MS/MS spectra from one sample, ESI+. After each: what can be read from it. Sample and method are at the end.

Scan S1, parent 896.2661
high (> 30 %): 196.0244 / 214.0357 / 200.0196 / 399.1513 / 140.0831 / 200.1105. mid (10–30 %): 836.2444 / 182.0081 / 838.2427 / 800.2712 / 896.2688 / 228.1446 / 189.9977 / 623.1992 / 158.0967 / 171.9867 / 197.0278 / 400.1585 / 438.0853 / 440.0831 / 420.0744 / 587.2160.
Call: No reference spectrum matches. No confident formula. Precursor loses C2H4O2 to 836.2444. By mass alone: 158.0967 C11H12N+. RT = 2.2 min

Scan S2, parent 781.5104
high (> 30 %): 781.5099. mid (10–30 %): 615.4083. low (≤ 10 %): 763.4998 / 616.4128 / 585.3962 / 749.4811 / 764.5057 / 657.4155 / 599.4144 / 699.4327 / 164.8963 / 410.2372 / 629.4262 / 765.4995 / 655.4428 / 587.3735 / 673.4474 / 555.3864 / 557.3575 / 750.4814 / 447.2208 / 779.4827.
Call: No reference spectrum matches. No confident formula. Precursor loses H2O to 763.4998, CH4O to 749.4811. RT = 3.1 min

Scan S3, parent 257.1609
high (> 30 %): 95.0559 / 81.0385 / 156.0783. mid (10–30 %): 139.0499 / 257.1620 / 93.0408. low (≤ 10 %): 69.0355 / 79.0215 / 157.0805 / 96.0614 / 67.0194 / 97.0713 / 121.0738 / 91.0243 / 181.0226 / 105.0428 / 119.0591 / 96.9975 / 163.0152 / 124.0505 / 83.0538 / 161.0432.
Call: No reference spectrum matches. No confident formula. By mass alone: 139.0499 C6H7N2O2+, 124.0505 C5H6N3O+. RT = 0.5 min

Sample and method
Organism: Moorena bouillonii
Acquired on: impact HD
Study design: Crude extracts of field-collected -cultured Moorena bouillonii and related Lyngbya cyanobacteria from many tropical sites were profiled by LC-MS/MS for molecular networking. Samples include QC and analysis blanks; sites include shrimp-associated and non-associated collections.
Run details: extract: dichloromethane-methanol (2:1); setting: Lakshadweep Islands; material: cyanobacterial biomass; latitude and longitude as deposited: 10.57 N, 72.63 E; shrimp association: shrimp
Dataset: Moorena bouillonii extracts
